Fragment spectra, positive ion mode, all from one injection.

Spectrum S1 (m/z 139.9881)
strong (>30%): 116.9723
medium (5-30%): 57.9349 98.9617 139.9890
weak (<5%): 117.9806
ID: Reads as inorganic or metal-containing ion. (p = 0.80). Observed at 0.1 min. Energy setting: 30.

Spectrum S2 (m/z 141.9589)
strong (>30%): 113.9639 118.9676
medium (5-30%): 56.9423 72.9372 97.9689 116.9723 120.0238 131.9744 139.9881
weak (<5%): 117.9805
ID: Reads as inorganic or metal-containing ion. (p = 0.80). Observed at 0.1 min. Energy setting: 30.

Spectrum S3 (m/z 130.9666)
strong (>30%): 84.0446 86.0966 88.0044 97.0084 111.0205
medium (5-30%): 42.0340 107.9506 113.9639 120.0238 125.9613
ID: Probably not a sample metabolite as such: iron adduct ion, FeC2H5NO2+. This scan alone may not settle the call. (p = 0.95). Observed at 0.1 min. Energy setting: 30.

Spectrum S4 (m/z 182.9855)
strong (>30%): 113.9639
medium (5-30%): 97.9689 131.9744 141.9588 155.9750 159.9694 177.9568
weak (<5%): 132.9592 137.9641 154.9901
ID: Reads as inorganic or metal-containing ion. (p = 0.80). Observed at 0.1 min. Energy setting: 30.

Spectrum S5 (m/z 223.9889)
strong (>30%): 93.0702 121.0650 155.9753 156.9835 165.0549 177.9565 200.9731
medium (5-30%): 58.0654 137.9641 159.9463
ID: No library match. No confident formula. Observed at 0.1 min. Energy setting: 30.

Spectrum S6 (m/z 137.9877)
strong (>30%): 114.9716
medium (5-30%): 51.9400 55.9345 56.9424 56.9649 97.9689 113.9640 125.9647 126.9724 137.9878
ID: Reads as inorganic or metal-containing ion. (p = 0.80) The spectrum may be mixed. Observed at 0.1 min. Energy setting: 30.

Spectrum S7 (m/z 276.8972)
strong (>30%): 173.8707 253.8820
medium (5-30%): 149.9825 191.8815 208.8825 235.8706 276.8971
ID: Reads as inorganic or metal-containing ion. (p = 0.80). Observed at 0.1 min. Energy setting: 30.

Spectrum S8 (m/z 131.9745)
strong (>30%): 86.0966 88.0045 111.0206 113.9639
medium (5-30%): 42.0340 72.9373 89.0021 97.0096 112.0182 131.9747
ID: Probably not a sample metabolite as such: iron adduct ion, FeC2H6NO2+. This scan alone may not settle the call. (p = 0.95). Observed at 0.0 min. Energy setting: 30.

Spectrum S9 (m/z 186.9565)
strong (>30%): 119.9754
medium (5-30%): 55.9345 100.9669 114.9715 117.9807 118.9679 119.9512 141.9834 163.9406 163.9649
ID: Reads as inorganic or metal-containing ion. (p = 0.80) The spectrum may be mixed. Observed at 0.1 min. Energy setting: 30.

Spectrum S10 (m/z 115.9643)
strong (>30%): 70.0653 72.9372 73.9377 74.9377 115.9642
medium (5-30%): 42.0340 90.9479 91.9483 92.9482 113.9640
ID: Reads as inorganic or metal-containing ion. (p = 0.80). Observed at 0.0 min. Energy setting: 30.

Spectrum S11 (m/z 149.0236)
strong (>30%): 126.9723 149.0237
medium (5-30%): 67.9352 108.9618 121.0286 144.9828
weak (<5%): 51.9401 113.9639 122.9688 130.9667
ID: Tentative composition C8H5O3+. This scan alone may not settle the call. The spectrum may be mixed. Observed at 0.1 min. Energy setting: 30.

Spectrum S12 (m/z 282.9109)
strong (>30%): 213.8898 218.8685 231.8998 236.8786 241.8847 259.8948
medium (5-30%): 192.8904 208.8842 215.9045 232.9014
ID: Reads as inorganic or metal-containing ion. (p = 0.80). Observed at 0.1 min. Energy setting: 30.

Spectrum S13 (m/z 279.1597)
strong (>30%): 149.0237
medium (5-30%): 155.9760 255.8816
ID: Likely formula C16H22O4 ([M+H]+, ion C16H23O4+). Likely class: Benzene and substituted derivatives. (p = 0.76). Observed at 0.1 min. Energy setting: 30.
Possible structures for C16H22O4 [M+H]+ (probability): 30% Diisobutyl phthalate, CC(C)COC(=O)c1ccccc1C(=O)OCC(C)C | 7% Dibutyl phthalate, CCCCOC(=O)c1ccccc1C(=O)OCCCC | 5% Octyl hydrogen phthalate, CCCCCCCCOC(=O)c1ccccc1C(=O)O | 4% MEHP, CCCCC(CC)COC(=O)c1ccccc1C(=O)O | 54% none of these
Peak formulas, by exact mass: 149.0237 = C8H5O3+

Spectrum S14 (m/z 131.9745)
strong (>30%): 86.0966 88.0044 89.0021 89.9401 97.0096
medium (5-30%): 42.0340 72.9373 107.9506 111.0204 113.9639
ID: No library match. No confident formula. Mass differences fit H2O to 113.9639. Observed at 0.1 min. Energy setting: 30.

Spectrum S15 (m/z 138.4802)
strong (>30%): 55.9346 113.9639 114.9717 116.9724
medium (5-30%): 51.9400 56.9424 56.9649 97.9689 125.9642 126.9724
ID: Reads as inorganic or metal-containing ion. (p = 0.80) The spectrum may be mixed. Observed at 0.1 min. Energy setting: 30.

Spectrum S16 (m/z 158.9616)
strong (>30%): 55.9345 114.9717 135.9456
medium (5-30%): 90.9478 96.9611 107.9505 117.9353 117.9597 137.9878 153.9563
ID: Reads as inorganic or metal-containing ion. (p = 0.80). Observed at 0.1 min. Energy setting: 30.

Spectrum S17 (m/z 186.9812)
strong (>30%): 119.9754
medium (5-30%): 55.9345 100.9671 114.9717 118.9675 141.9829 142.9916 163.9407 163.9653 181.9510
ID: Reads as inorganic or metal-containing ion. (p = 0.80). Observed at 0.0 min. Energy setting: 30.

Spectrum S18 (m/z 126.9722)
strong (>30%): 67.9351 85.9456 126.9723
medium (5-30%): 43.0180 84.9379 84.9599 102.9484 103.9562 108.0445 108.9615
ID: Reads as inorganic or metal-containing ion. (p = 0.80). Observed at 0.1 min. Energy setting: 30.

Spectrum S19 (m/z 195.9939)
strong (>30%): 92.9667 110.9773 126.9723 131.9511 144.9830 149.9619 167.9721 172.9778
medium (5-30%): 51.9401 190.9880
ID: Reads as inorganic or metal-containing ion. (p = 0.80). Observed at 0.1 min. Energy setting: 30.

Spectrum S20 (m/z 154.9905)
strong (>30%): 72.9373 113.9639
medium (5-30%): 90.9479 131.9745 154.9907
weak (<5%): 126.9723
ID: Reads as inorganic or metal-containing ion. (p = 0.80). Observed at 0.1 min. Energy setting: 30.

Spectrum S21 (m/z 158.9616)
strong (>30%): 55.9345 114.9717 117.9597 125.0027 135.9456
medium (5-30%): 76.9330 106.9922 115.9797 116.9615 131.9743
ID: Reads as inorganic or metal-containing ion. (p = 0.80). Observed at 0.0 min. Energy setting: 30.

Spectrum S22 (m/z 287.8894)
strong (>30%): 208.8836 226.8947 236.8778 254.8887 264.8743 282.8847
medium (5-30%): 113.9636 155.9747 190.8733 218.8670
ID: Reads as inorganic or metal-containing ion. (p = 0.80). Observed at 0.1 min. Energy setting: 30.

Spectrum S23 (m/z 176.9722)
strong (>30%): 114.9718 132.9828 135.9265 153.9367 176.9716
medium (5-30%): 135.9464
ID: Reads as inorganic or metal-containing ion. (p = 0.65). Observed at 0.1 min. Energy setting: 30.

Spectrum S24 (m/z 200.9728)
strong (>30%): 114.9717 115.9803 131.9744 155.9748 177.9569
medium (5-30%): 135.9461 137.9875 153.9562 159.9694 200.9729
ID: Reads as inorganic or metal-containing ion. (p = 0.80). Observed at 0.1 min. Energy setting: 30.

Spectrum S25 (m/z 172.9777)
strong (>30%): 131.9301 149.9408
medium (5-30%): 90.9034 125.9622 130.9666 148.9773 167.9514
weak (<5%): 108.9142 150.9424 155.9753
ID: Reads as inorganic or metal-containing ion. (p = 0.80) The spectrum may be mixed. Observed at 0.1 min. Energy setting: 30.

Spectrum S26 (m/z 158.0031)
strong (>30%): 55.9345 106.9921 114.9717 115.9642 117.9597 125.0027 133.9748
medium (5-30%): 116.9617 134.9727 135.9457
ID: Reads as inorganic or metal-containing ion. (p = 0.80). Observed at 0.0 min. Energy setting: 30.

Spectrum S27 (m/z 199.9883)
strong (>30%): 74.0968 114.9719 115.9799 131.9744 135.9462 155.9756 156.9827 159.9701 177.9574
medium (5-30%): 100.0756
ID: Reads as inorganic or metal-containing ion. (p = 0.80). Observed at 0.1 min. Energy setting: 30.

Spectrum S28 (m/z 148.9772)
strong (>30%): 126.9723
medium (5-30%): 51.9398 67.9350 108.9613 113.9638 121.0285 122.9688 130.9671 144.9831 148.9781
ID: Reads as inorganic or metal-containing ion. (p = 0.80). Observed at 0.1 min. Energy setting: 30.

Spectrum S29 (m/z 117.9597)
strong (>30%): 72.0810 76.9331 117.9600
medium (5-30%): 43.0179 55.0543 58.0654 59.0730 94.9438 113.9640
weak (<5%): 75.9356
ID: Reads as inorganic or metal-containing ion. This scan alone may not settle the call. (p = 0.78) The spectrum may be mixed. Observed at 0.1 min. Energy setting: 30.

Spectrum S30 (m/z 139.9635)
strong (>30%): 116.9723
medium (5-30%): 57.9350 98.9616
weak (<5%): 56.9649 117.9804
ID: Reads as inorganic or metal-containing ion. (p = 0.80) The spectrum may be mixed. Observed at 0.1 min. Energy setting: 30.

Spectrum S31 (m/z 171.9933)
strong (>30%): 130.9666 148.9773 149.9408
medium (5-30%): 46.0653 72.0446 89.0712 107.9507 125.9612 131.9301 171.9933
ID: Reads as inorganic or metal-containing ion. (p = 0.80). Observed at 0.1 min. Energy setting: 30.

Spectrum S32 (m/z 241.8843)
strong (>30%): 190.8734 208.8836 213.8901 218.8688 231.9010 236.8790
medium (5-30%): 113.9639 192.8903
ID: Reads as inorganic or metal-containing ion. (p = 0.80). Observed at 0.1 min. Energy setting: 30.

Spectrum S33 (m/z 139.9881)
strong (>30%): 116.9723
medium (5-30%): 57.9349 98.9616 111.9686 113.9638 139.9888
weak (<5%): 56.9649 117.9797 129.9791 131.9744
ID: Reads as inorganic or metal-containing ion. (p = 0.80) The spectrum may be mixed. Observed at 0.0 min. Energy setting: 30.

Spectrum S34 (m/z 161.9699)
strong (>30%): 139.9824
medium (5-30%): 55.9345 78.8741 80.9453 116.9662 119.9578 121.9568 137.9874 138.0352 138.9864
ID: Reads as inorganic or metal-containing ion. (p = 0.80). Observed at 0.1 min. Energy setting: 30.

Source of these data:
Instrument: Thermo Orbitrap Exploris 120
Study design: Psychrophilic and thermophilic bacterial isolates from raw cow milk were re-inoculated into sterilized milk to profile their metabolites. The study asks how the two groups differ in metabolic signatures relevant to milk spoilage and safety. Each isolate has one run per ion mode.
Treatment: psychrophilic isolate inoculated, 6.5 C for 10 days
Method: positive ion mode
Material: sterilized milk culture
Strain: isolate D73
Group: psychrophile
Study: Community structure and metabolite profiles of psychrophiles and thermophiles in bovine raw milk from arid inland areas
